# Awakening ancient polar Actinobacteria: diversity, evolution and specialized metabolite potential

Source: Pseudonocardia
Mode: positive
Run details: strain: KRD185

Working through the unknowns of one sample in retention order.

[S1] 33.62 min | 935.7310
mz = 284.067, intensity = 17
mz = 335.221, intensity = 14, assignment = C18H32NaO4+
mz = 337.237, intensity = 12
mz = 389.799, intensity = 13
mz = 472.713, intensity = 8
mz = 639.497, intensity = 100
mz = 640.499, intensity = 62
mz = 641.506, intensity = 18
mz = 653.475, intensity = 61, assignment = C39H66NaO6+
mz = 654.479, intensity = 27
mz = 655.492, intensity = 68, assignment = C39H68NaO6+
mz = 656.494, intensity = 16
mz = 657.508, intensity = 35
mz = 840.382, intensity = 13
Assignment: Best ion formula, uncertain: C57H100NaO8+.

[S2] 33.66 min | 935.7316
mz = 257.107, intensity = 5
mz = 284.066, intensity = 15
mz = 329.210, intensity = 8, assignment = C19H30NaO3+
mz = 389.787, intensity = 9
mz = 448.092, intensity = 9
mz = 472.717, intensity = 6
mz = 639.498, intensity = 100
mz = 640.502, intensity = 31
mz = 645.247, intensity = 9
mz = 651.464, intensity = 11
mz = 653.476, intensity = 80, assignment = C39H66NaO6+
mz = 654.478, intensity = 22
mz = 655.492, intensity = 9
mz = 809.003, intensity = 7
Assignment: Best ion formula, uncertain: C57H100NaO8+.

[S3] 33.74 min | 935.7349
mz = 257.083, intensity = 5
mz = 284.067, intensity = 14
mz = 329.217, intensity = 7
mz = 389.812, intensity = 10
mz = 448.099, intensity = 9
mz = 472.724, intensity = 6
mz = 639.497, intensity = 100
mz = 640.501, intensity = 32
mz = 645.260, intensity = 7
mz = 651.460, intensity = 6, assignment = C39H64NaO6+
mz = 653.476, intensity = 71, assignment = C39H66NaO6+
mz = 654.480, intensity = 24
mz = 655.488, intensity = 7
mz = 840.407, intensity = 6
Assignment: Best ion formula, uncertain: C57H100NaO8+.

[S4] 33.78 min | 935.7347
mz = 257.148, intensity = 6
mz = 284.067, intensity = 13
mz = 319.226, intensity = 6
mz = 333.204, intensity = 5, assignment = C18H30NaO4+
mz = 389.790, intensity = 8
mz = 448.093, intensity = 9
mz = 639.497, intensity = 100
mz = 640.501, intensity = 32
mz = 645.256, intensity = 7
mz = 651.456, intensity = 8
mz = 653.477, intensity = 67
mz = 654.480, intensity = 28
mz = 655.495, intensity = 6
mz = 808.994, intensity = 6
Assignment: Best ion formula, uncertain: C57H100NaO8+.

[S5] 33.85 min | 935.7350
mz = 284.067, intensity = 13
mz = 319.226, intensity = 6
mz = 333.204, intensity = 6, assignment = C18H30NaO4+
mz = 389.792, intensity = 8
mz = 448.096, intensity = 6
mz = 639.498, intensity = 100
mz = 640.501, intensity = 37
mz = 645.257, intensity = 10
mz = 651.462, intensity = 8, assignment = C39H64NaO6+
mz = 652.468, intensity = 6
mz = 653.477, intensity = 69
mz = 654.480, intensity = 24
mz = 655.489, intensity = 6
mz = 808.991, intensity = 6
Assignment: Best ion formula, uncertain: C57H100NaO8+.

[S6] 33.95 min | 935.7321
mz = 257.199, intensity = 8
mz = 284.067, intensity = 11
mz = 337.236, intensity = 10, assignment = C18H34NaO4+
mz = 389.778, intensity = 9
mz = 448.159, intensity = 7
mz = 639.497, intensity = 100
mz = 640.501, intensity = 46
mz = 641.507, intensity = 12
mz = 645.351, intensity = 8
mz = 653.476, intensity = 55
mz = 654.480, intensity = 25
mz = 655.491, intensity = 47, assignment = C39H68NaO6+
mz = 656.494, intensity = 17
mz = 657.509, intensity = 19
Assignment: Best ion formula, uncertain: C57H100NaO8+. A better scan would help confirm this.

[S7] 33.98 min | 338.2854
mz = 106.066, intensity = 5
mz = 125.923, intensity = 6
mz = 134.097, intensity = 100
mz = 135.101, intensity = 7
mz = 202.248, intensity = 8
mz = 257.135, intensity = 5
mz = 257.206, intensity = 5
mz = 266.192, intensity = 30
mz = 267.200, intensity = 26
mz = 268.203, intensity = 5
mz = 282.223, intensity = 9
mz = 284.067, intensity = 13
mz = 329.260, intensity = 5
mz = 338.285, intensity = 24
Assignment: Candidate ion formulas, none certain: C24H36N+ (42% of fragment height). Assuming C24H36N+: fragments: 282.223 C20H28N+, 266.192 C19H24N+, 134.097 C9H12N+, 106.066 C7H8N+.

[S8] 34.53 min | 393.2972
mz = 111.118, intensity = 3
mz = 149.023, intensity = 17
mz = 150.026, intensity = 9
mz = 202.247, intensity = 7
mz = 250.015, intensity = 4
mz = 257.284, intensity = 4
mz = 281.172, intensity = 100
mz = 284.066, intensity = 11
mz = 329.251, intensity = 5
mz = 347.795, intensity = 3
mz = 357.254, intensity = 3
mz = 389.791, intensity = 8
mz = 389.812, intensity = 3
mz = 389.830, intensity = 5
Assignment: Candidate ion formulas, none certain: C19H41N2O6+ (34% of fragment height).

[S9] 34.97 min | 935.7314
mz = 257.138, intensity = 7, assignment = C13H21O5+
mz = 284.065, intensity = 14
mz = 329.211, intensity = 6, assignment = C21H29O3+
mz = 389.813, intensity = 9
mz = 448.093, intensity = 6
mz = 639.496, intensity = 100, assignment = C39H68NaO5+
mz = 640.498, intensity = 31
mz = 645.258, intensity = 11
mz = 651.457, intensity = 8
mz = 653.474, intensity = 64, assignment = C39H66NaO6+
mz = 654.477, intensity = 22
mz = 791.371, intensity = 5
mz = 809.007, intensity = 5
mz = 925.118, intensity = 4
Assignment: C57H100NaO8+; most likely C57H100O8 as [M+Na]+. No structure assigned. Likely class: Glycerolipids.

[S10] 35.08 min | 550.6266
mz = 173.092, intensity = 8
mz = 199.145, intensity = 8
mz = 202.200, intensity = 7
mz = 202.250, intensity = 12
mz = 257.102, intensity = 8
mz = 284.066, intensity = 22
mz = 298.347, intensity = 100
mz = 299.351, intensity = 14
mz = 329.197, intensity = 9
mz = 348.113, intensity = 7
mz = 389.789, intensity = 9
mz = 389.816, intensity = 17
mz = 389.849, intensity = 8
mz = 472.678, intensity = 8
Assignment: Small ions: 173.092 C7H13N2O3+.

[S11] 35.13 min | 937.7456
mz = 284.067, intensity = 11
mz = 319.223, intensity = 7
mz = 389.805, intensity = 8
mz = 639.496, intensity = 100, assignment = C39H68NaO5+
mz = 640.499, intensity = 40
mz = 641.507, intensity = 11
mz = 645.242, intensity = 7
mz = 653.475, intensity = 50, assignment = C39H66NaO6+
mz = 654.479, intensity = 25
mz = 655.490, intensity = 42, assignment = C39H68NaO6+
mz = 656.493, intensity = 16
mz = 657.508, intensity = 18
mz = 658.506, intensity = 5
mz = 809.008, intensity = 5
Assignment: Best ion formula, uncertain: C57H102NaO8+.

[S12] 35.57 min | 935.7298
mz = 284.066, intensity = 8
mz = 319.225, intensity = 7, assignment = C18H32NaO3+
mz = 333.206, intensity = 4
mz = 337.235, intensity = 6, assignment = C18H34NaO4+
mz = 389.801, intensity = 5
mz = 639.497, intensity = 100, assignment = C39H68NaO5+
mz = 640.500, intensity = 41
mz = 641.508, intensity = 10
mz = 645.358, intensity = 4
mz = 653.476, intensity = 50, assignment = C39H66NaO6+
mz = 654.479, intensity = 23
mz = 655.491, intensity = 33, assignment = C39H68NaO6+
mz = 657.505, intensity = 10, assignment = C39H70NaO6+
mz = 840.364, intensity = 4
Assignment: Best ion formula, uncertain: C57H100NaO8+.

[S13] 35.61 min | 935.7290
mz = 284.067, intensity = 9
mz = 319.226, intensity = 6, assignment = C18H32NaO3+
mz = 333.203, intensity = 6, assignment = C18H30NaO4+
mz = 359.258, intensity = 4
mz = 389.814, intensity = 6
mz = 448.159, intensity = 6
mz = 472.667, intensity = 3
mz = 639.497, intensity = 100, assignment = C39H68NaO5+
mz = 640.500, intensity = 35
mz = 645.346, intensity = 6
mz = 651.459, intensity = 6, assignment = C39H64NaO6+
mz = 653.476, intensity = 57, assignment = C39H66NaO6+
mz = 654.478, intensity = 19
mz = 655.490, intensity = 5, assignment = C39H68NaO6+
Assignment: C57H100NaO8+; most likely C57H100O8 as [M+Na]+. No structure assigned. Likely class: Glycerolipids.

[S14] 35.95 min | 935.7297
mz = 284.066, intensity = 7
mz = 319.225, intensity = 6, assignment = C18H32NaO3+
mz = 333.205, intensity = 5
mz = 337.236, intensity = 6, assignment = C18H34NaO4+
mz = 389.810, intensity = 6
mz = 639.497, intensity = 100
mz = 640.500, intensity = 37
mz = 641.507, intensity = 12
mz = 645.267, intensity = 5
mz = 653.476, intensity = 57
mz = 654.479, intensity = 19
mz = 655.491, intensity = 34, assignment = C39H68NaO6+
mz = 656.495, intensity = 10
mz = 657.509, intensity = 12
Assignment: Best ion formula, uncertain: C57H100NaO8+.

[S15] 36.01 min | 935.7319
mz = 284.067, intensity = 8
mz = 319.225, intensity = 8, assignment = C18H32NaO3+
mz = 337.237, intensity = 5, assignment = C20H33O4+
mz = 389.781, intensity = 5
mz = 639.497, intensity = 100
mz = 640.501, intensity = 45
mz = 641.508, intensity = 11
mz = 645.225, intensity = 5
mz = 653.476, intensity = 57
mz = 654.479, intensity = 24
mz = 655.491, intensity = 40, assignment = C39H68NaO6+
mz = 656.495, intensity = 14
mz = 657.507, intensity = 16, assignment = C39H70NaO6+
mz = 658.514, intensity = 5
Assignment: Best ion formula, uncertain: C57H100NaO8+.
